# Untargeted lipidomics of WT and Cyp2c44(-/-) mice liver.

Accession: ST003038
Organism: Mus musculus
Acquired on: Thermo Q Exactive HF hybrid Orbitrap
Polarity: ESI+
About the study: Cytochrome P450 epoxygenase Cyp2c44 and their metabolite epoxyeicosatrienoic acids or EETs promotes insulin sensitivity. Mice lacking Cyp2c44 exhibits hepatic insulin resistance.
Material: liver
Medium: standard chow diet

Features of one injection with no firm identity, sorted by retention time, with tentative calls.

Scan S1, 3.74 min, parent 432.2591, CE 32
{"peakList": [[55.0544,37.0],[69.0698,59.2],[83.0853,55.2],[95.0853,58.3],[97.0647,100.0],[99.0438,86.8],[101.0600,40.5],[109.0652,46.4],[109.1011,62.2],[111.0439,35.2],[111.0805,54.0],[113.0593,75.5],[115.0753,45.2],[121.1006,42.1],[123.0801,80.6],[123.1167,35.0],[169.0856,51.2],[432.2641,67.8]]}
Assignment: Candidate ion formulas, none certain: C21H38NO8+ (100% of fragment height). Assuming C21H38NO8+: main product ions: 169.0856 C9H13O3+, 115.0753 C6H11O2+, 113.0593 C6H9O2+, 111.0805 C7H11O+, 111.0439 C6H7O2+, 109.1011 C8H13+, 109.0652 C7H9O+, 101.0600 C5H9O2+, 99.0438 C5H7O2+, 97.0647 C6H9O+, 95.0853 C7H11+, 83.0853 C6H11+, 69.0698 C5H9+, 55.0544 C4H7+. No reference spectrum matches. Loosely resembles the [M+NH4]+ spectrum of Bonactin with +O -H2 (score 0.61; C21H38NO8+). The spectrum may be mixed.

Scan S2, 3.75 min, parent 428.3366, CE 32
{"peakList": [[69.0698,56.9,"C5H9+"],[81.0697,36.3,"C6H9+"],[83.0854,39.4,"C6H11+"],[95.0854,77.1,"C7H11+"],[97.0648,35.6,"C6H9O+"],[107.0855,37.1,"C8H11+"],[109.1010,99.7,"C8H13+"],[113.0594,29.9,"C6H9O2+"],[121.1009,55.6],[123.0801,90.6],[123.1166,64.3],[135.1161,26.1,"C10H15+"],[137.0954,29.7,"C9H13O+"],[347.2950,28.4,"C23H39O2+"],[365.3051,32.3,"C23H41O3+"],[375.2892,48.8,"C24H39O3+"],[393.3023,77.1],[411.3129,100.0]]}
Assignment: Likely formula C24H42O5 ([M+NH4]+, ion C24H46NO5+).

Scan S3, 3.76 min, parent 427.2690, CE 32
{"peakList": [[69.0698,18.3,"C5H9+"],[81.0699,13.9,"C6H9+"],[83.0854,11.9,"C6H11+"],[95.0492,19.7,"C6H7O+"],[95.0852,30.0,"C7H11+"],[97.0646,31.5,"C6H9O+"],[99.0438,17.8,"C5H7O2+"],[107.0852,15.5,"C8H11+"],[109.1010,28.2,"C8H13+"],[111.0800,11.6,"C7H11O+"],[113.0595,22.6,"C6H9O2+"],[119.0851,11.7,"C9H11+"],[121.1008,30.8],[123.0801,100.0],[123.1165,18.1],[137.0956,15.3,"C9H13O+"],[141.0908,16.5,"C8H13O2+"],[181.1217,13.0,"C11H17O2+"]]}
Assignment: Ion formula probably C23H39O7+. Another ion of the same compound would help confirm this.

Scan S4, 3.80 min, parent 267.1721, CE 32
{"peakList": [[85.0647,4.3,"C5H9O+"],[95.0853,4.8,"C7H11+"],[98.9840,100.0,"H4O4P+"],[109.1010,9.2,"C8H13+"],[123.0802,4.7],[123.1165,4.1],[155.0464,12.3,"C4H12O4P+"],[211.1092,6.0,"C8H20O4P+ (piece *OP(=O)(OCCCC)OCCCC)"]]}
Assignment: Likely Tributyl phosphate, CCCCOP(=O)(OCCCC)OCCCC (C12H27O4P, [M+H]+).
Possible structures for C12H27O4P [M+H]+ (probability): Tributyl phosphate, CCCCOP(=O)(OCCCC)OCCCC: 0.87; not listed: 0.13

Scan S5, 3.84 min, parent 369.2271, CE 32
{"peakList": [[67.0542,14.6,"C5H7+"],[69.0697,26.9,"C5H9+"],[81.0699,18.4,"C6H9+"],[83.0853,23.9,"C6H11+"],[95.0853,41.7,"C7H11+"],[97.0646,48.9,"C6H9O+"],[99.0439,36.1,"C5H7O2+"],[101.0593,18.8,"C5H9O2+"],[107.0853,21.4,"C8H11+"],[109.1010,50.3,"C8H13+"],[113.0595,25.2,"C6H9O2+"],[121.1009,37.7],[123.0802,100.0],[123.1164,25.9],[137.0955,22.3,"C9H13O+"],[139.1114,21.5,"C9H15O+"],[141.0905,20.5,"C8H13O2+"],[351.2497,15.4]]}
Assignment: Likely formula C20H32O6 ([M+H]+, ion C20H33O6+). The spectrum may be mixed.

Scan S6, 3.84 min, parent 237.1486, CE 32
{"peakList": [[95.0853,25.2,"C7H11+"],[107.0854,23.3,"C8H11+"],[109.0647,15.1,"C7H9O+"],[109.1011,26.4,"C8H13+"],[111.0440,14.7,"C6H7O2+"],[116.9677,100.0],[119.0851,18.8,"C9H11+"],[121.1010,29.7],[123.0802,45.4],[125.0958,23.2,"C8H13O+"],[137.0958,37.8,"C9H13O+"],[139.0749,13.6,"C8H11O2+"],[159.1165,25.4,"C12H15+"],[177.1270,23.6,"C12H17O+"],[179.1062,79.2,"C11H15O2+"],[195.0356,67.4],[219.1371,32.4,"C14H19O2+"],[237.1458,29.3,"C14H21O3+ (precursor)"]]}
Assignment: Ion formula probably C14H21O3+.

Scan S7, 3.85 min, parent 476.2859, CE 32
{"peakList": [[55.0544,27.1,"C4H7+"],[67.0541,30.1,"C5H7+"],[69.0698,45.6,"C5H9+"],[81.0699,27.4,"C6H9+"],[95.0856,54.1,"C7H11+"],[97.0647,100.0,"C6H9O+"],[99.0438,86.1,"C5H7O2+"],[101.0596,48.0,"C5H9O2+"],[107.0855,28.7,"C8H11+"],[109.0647,26.3,"C7H9O+"],[109.1011,32.6,"C8H13+"],[111.0802,41.6,"C7H11O+"],[113.0596,61.1,"C6H9O2+"],[115.0751,29.4,"C6H11O2+"],[121.1014,33.1],[123.0800,62.3],[335.2567,56.2,"C21H35O3+"],[476.2846,86.8,"C23H42NO9+ (precursor)"]]}
Assignment: Ion formula probably C23H42NO9+.

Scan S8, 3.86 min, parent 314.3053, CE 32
{"peakList": [[57.0700,4.8,"C4H9+"],[58.0652,18.3,"C3H8N+"],[69.0698,1.3,"C5H9+"],[71.0855,2.5,"C5H11+"],[81.0697,1.3,"C6H9+"],[85.1010,1.3,"C6H13+"],[95.0854,2.0,"C7H11+"],[97.0644,1.1,"C6H9O+"],[109.1009,2.0,"C8H13+"],[118.0859,13.4,"C5H12NO2+"],[121.1008,1.4],[123.1165,1.1],[279.2311,7.4],[296.2289,1.1],[297.1322,1.3],[297.1687,1.2],[297.2414,7.6],[314.3047,100.0,"C19H40NO2+ (precursor)"]]}
Assignment: Likely formula C19H40NO2 ([M]+, ion C19H40NO2+). The spectrum may be mixed.

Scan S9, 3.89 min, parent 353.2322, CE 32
{"peakList": [[57.0700,8.7,"C4H9+"],[109.1010,4.7,"C8H13+"],[111.0438,6.9,"C6H7O2+"],[123.0802,6.1],[153.0543,12.4,"C8H9O3+"],[181.0490,5.4,"C9H9O4+"],[181.1215,4.9,"C11H17O2+"],[191.1058,9.7,"C12H15O2+"],[209.1168,88.6,"C12H17O3+"],[237.1118,100.0,"C13H17O4+"],[255.1223,13.2,"C13H19O5+"],[293.1743,39.2,"C17H25O4+"],[297.1692,20.3,"C16H25O5+"],[311.1849,10.0,"C17H27O5+"],[353.2312,40.8,"C20H33O5+ (precursor)"]]}
Assignment: Ion formula probably C20H33O5+.

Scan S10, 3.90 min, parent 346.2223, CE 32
{"peakList": [[67.0542,26.2,"C5H7+"],[69.0699,31.6,"C5H9+"],[81.0697,31.0,"C6H9+"],[93.0699,27.8,"C7H9+"],[95.0854,57.9,"C7H11+"],[97.0647,100.0,"C6H9O+"],[99.0440,75.4,"C5H7O2+"],[101.0596,45.6,"C5H9O2+"],[109.0645,28.7,"C7H9O+"],[109.1013,36.3,"C8H13+"],[111.0803,53.6,"C7H11O+"],[113.0596,80.6,"C6H9O2+"],[115.0750,26.4,"C6H11O2+"],[121.1009,32.3],[123.0800,58.4],[125.0959,26.6,"C8H13O+"],[329.1549,34.4],[329.1984,31.1]]}
Assignment: Likely formula C17H28O6 ([M+NH4]+, ion C17H32NO6+).

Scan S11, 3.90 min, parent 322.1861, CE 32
{"peakList": [[55.0542,32.3,"C4H7+"],[57.0335,50.1,"C3H5O+"],[67.0540,31.6,"C5H7+"],[69.0331,32.9,"C4H5O+"],[73.0646,39.3,"C4H9O+"],[81.0698,33.2,"C6H9+"],[83.0489,35.7,"C5H7O+"],[85.0648,32.5,"C5H9O+"],[93.0696,34.6,"C7H9+"],[95.0490,30.7,"C6H7O+"],[95.0855,82.4,"C7H11+"],[97.0646,61.4,"C6H9O+"],[99.0437,89.4,"C5H7O2+"],[101.0594,35.2,"C5H9O2+"],[109.1011,64.4,"C8H13+"],[111.0800,100.0,"C7H11O+"],[113.0591,46.4,"C6H9O2+"],[123.0801,43.1]]}
Assignment: Likely formula C14H24O7 ([M+NH4]+, ion C14H28NO7+).

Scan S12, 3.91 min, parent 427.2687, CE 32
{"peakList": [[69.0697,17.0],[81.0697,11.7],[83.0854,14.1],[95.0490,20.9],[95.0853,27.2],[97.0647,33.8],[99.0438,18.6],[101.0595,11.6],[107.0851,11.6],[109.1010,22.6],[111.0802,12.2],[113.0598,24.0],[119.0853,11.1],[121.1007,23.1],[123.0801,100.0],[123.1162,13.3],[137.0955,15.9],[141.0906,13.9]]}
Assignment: Candidate ion formulas, none certain: C23H39O7+ (100% of fragment height). Assuming C23H39O7+: main product ions: 141.0906 C8H13O2+, 137.0955 C9H13O+, 119.0853 C9H11+, 113.0598 C6H9O2+, 111.0802 C7H11O+, 109.1010 C8H13+, 107.0851 C8H11+, 101.0595 C5H9O2+, 99.0438 C5H7O2+, 97.0647 C6H9O+, 95.0853 C7H11+, 95.0490 C6H7O+, 83.0854 C6H11+, 81.0697 C6H9+, 69.0697 C5H9+. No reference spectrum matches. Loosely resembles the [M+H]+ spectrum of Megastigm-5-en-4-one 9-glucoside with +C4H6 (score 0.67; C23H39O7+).

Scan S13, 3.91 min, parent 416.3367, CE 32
{"peakList": [[55.0543,9.5,"C4H7+"],[60.0809,11.1,"C3H10N+"],[69.0698,17.9,"C5H9+"],[81.0698,13.8,"C6H9+"],[83.0853,15.4,"C6H11+"],[85.0283,80.6,"C4H5O2+"],[95.0855,24.1,"C7H11+"],[97.0646,17.7,"C6H9O+"],[99.0439,12.3,"C5H7O2+"],[99.0800,9.3,"C6H11O+"],[101.0597,8.9,"C5H9O2+"],[109.0647,8.8,"C7H9O+"],[109.1010,29.4,"C8H13+"],[113.0595,13.1,"C6H9O2+"],[121.1011,13.7],[123.0801,24.8],[123.1167,15.4],[416.3366,100.0,"C23H46NO5+ (precursor)"]]}
Assignment: A weak lead: CAR 16:0;O, C23H45NO5, [M+H]+. A better scan would help confirm this. The spectrum may be mixed.

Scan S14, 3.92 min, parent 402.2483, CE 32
{"peakList": [[55.0544,32.3,"C4H7+"],[69.0699,64.2,"C5H9+"],[81.0696,37.5,"C6H9+"],[83.0851,38.1,"C6H11+"],[95.0856,69.2,"C7H11+"],[97.0645,100.0,"C6H9O+"],[99.0440,93.1,"C5H7O2+"],[101.0596,33.3,"C5H9O2+"],[107.0852,35.9,"C8H11+"],[109.0645,42.3,"C7H9O+"],[109.1011,82.2,"C8H13+"],[111.0803,45.1,"C7H11O+"],[113.0595,58.0,"C6H9O2+"],[121.1007,34.9],[123.0803,77.5],[123.1162,38.3],[137.0954,36.9,"C9H13O+"],[356.3508,40.0]]}
Assignment: Ion formula probably C20H36NO7+. The spectrum may be mixed.

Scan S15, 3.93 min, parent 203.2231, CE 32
{"peakList": [[58.0652,6.5,"C3H8N+"],[84.0807,10.4,"C5H10N+"],[112.1118,71.6],[129.1382,100.0,"C7H17N2+"],[143.1623,5.7],[203.2219,37.7,"C10H27N4+ (precursor)"]]}
Assignment: Likely formula C10H26N4 ([M+H]+, ion C10H27N4+).
Possible structures for C10H26N4 [M+H]+ (probability): Spermine, NCCCNCCCCNCCCN: 0.30; not listed: 0.70

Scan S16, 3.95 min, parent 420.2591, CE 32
{"peakList": [[55.0543,18.5,"C4H7+"],[59.0492,22.2,"C3H7O+"],[69.0697,28.3,"C5H9+"],[81.0697,18.7,"C6H9+"],[95.0853,43.1,"C7H11+"],[97.0646,77.7,"C6H9O+"],[99.0439,100.0,"C5H7O2+"],[99.0800,17.8,"C6H11O+"],[101.0597,44.8,"C5H9O2+"],[109.1013,38.4,"C8H13+"],[111.0805,29.9,"C7H11O+"],[113.0593,43.2,"C6H9O2+"],[115.0751,35.1,"C6H11O2+"],[123.0800,54.3],[157.0855,22.5,"C8H13O3+"],[197.0798,38.1,"C10H13O4+"],[198.0832,19.8],[300.9840,36.4]]}
Assignment: Likely formula C20H34O8 ([M+NH4]+, ion C20H38NO8+).

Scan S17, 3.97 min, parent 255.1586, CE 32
{"peakList": [[69.0698,24.8,"C5H9+"],[95.0854,47.4,"C7H11+"],[97.0647,52.2,"C6H9O+"],[99.0440,34.6,"C5H7O2+"],[107.0853,19.7,"C8H11+"],[109.1010,48.3,"C8H13+"],[111.0438,40.1,"C6H7O2+"],[121.1008,33.2],[123.0802,49.3],[137.0957,34.6,"C9H13O+"],[139.0749,19.5,"C8H11O2+"],[167.1061,18.6,"C10H15O2+"],[179.1065,25.1,"C11H15O2+"],[191.1066,20.5,"C12H15O2+"],[195.1373,55.3,"C12H19O2+"],[209.1169,100.0,"C12H17O3+"],[237.1115,62.6],[237.1843,34.7]]}
Assignment: Ion formula probably C14H23O4+. The spectrum may be mixed.

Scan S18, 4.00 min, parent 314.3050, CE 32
{"peakList": [[57.0700,7.5,"C4H9+"],[58.0652,13.5,"C3H8N+"],[71.0856,5.5,"C5H11+"],[81.0699,5.8,"C6H9+"],[83.0853,4.6,"C6H11+"],[91.0538,4.8,"C7H7+"],[95.0854,7.3,"C7H11+"],[109.1010,8.5,"C8H13+"],[111.0437,6.0],[118.0858,9.6,"C5H12NO2+"],[123.1165,4.3],[255.2318,14.4,"C16H31O2+"],[261.2214,4.5],[279.2315,25.2],[297.1328,8.4],[297.1692,4.5],[297.2416,30.4],[314.3049,100.0,"C19H40NO2+ (precursor)"]]}
Assignment: Likely formula C19H40NO2 ([M]+, ion C19H40NO2+). The spectrum may be mixed.

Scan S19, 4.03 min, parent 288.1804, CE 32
{"peakList": [[83.0855,32.8,"C6H11+"],[93.0699,30.4,"C7H9+"],[95.0852,54.3,"C7H11+"],[97.0647,100.0,"C6H9O+"],[99.0440,94.3,"C5H7O2+"],[101.0595,51.2,"C5H9O2+"],[107.0853,29.9,"C8H11+"],[109.1009,53.4,"C8H13+"],[111.0802,83.6,"C7H11O+"],[113.0593,74.2,"C6H9O2+"],[115.0747,31.0,"C6H11O2+"],[121.1008,40.0],[123.0800,69.2],[153.0904,34.6,"C9H13O2+"],[253.1426,56.4,"C14H21O4+"],[253.1792,37.5],[271.1533,48.3,"C14H23O5+"],[271.1895,39.3]]}
Assignment: Likely formula C14H22O5 ([M+NH4]+, ion C14H26NO5+).

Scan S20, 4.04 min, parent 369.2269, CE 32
{"peakList": [[67.0541,19.7,"C5H7+"],[69.0698,32.3,"C5H9+"],[81.0698,28.3,"C6H9+"],[83.0853,19.9,"C6H11+"],[95.0855,55.6,"C7H11+"],[97.0647,55.2,"C6H9O+"],[99.0440,35.1,"C5H7O2+"],[101.0595,26.0,"C5H9O2+"],[107.0852,18.8,"C8H11+"],[109.1011,59.9,"C8H13+"],[113.0596,22.4,"C6H9O2+"],[121.1009,42.4],[123.0801,100.0],[123.1166,35.9],[137.0959,32.4,"C9H13O+"],[139.1116,25.4,"C9H15O+"],[141.0907,22.5,"C8H13O2+"],[311.1846,17.5,"C17H27O5+"]]}
Assignment: Likely formula C20H32O6 ([M+H]+, ion C20H33O6+).

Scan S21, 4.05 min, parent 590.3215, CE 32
{"peakList": [[67.0542,9.8,"C5H7+"],[69.0699,5.2,"C5H9+"],[79.0542,7.2,"C6H7+"],[81.0698,8.0,"C6H9+"],[86.0963,24.9,"C5H12N+"],[91.0542,6.6,"C7H7+"],[93.0695,6.9,"C7H9+"],[95.0854,9.4,"C7H11+"],[97.0645,9.7,"C6H9O+"],[99.0440,7.7,"C5H7O2+"],[109.1008,4.8,"C8H13+"],[121.1007,4.8],[123.0803,7.7],[146.9815,50.7,"C2H5NaO4P+"],[385.2726,13.7],[407.2556,14.1],[531.2469,38.9,"C27H41NaO7P+"],[590.3196,100.0,"C30H50NNaO7P+ (precursor)"]]}
Assignment: A weak lead: LPC 22:6, C30H50NO7P, [M+Na]+.

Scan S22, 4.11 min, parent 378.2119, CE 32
{"peakList": [[55.0544,15.2,"C4H7+"],[57.0336,24.9,"C3H5O+"],[59.0493,15.6,"C3H7O+"],[67.0540,12.0,"C5H7+"],[71.0491,21.4,"C4H7O+"],[85.0647,19.3,"C5H9O+"],[95.0853,13.4,"C7H11+"],[97.0647,43.3,"C6H9O+"],[99.0440,39.4,"C5H7O2+"],[101.0593,19.2,"C5H9O2+"],[111.0803,14.0,"C7H11O+"],[113.0593,23.1,"C6H9O2+"],[115.0748,17.9,"C6H11O2+"],[123.0803,19.6],[129.0180,39.1,"C5H5O4+"],[185.0807,26.9,"C9H13O4+"],[259.1544,22.3,"C13H23O5+"],[378.2121,100.0,"C17H32NO8+ (precursor)"]]}
Assignment: Ion formula probably C17H32NO8+.

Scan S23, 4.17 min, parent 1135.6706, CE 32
{"peakList": [[86.0962,30.3,"C5H12N+"],[104.1068,82.6,"C5H14NO+"],[124.9995,15.9,"C2H6O4P+"],[184.0728,100.0,"C5H15NO4P+"],[550.3281,9.6],[568.3389,63.5],[671.4395,5.6],[1135.6698,97.2,"C60H101N2O14P2+ (precursor)"]]}
Assignment: Ion formula probably C60H101N2O14P2+.

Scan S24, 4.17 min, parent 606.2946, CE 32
{"peakList": [[86.0963,20.0,"C5H12N+"],[104.1068,100.0,"C5H14NO+"],[547.2187,25.1,"C27H41KO7P+"],[606.2934,82.1,"C30H50KNO7P+ (precursor)"]]}
Assignment: Probably LPC 22:6, C30H50NO7P, as [M+K]+. Another ion of the same compound would help confirm this.

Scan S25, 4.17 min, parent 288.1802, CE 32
{"peakList": [[93.0700,28.7,"C7H9+"],[95.0853,39.7,"C7H11+"],[97.0646,83.3,"C6H9O+"],[99.0439,100.0,"C5H7O2+"],[101.0596,36.3,"C5H9O2+"],[109.0649,27.8,"C7H9O+"],[109.1010,43.4,"C8H13+"],[111.0804,83.6,"C7H11O+"],[113.0595,72.8,"C6H9O2+"],[121.1011,27.9],[123.0801,69.5],[193.1212,32.9,"C12H17O2+"],[211.1327,31.9,"C12H19O3+"],[253.1432,51.1,"C14H21O4+"],[253.1794,32.2],[271.1541,40.0,"C14H23O5+"],[271.1906,33.6],[288.1792,28.8,"C14H26NO5+ (precursor)"]]}
Assignment: Likely formula C14H22O5 ([M+NH4]+, ion C14H26NO5+).
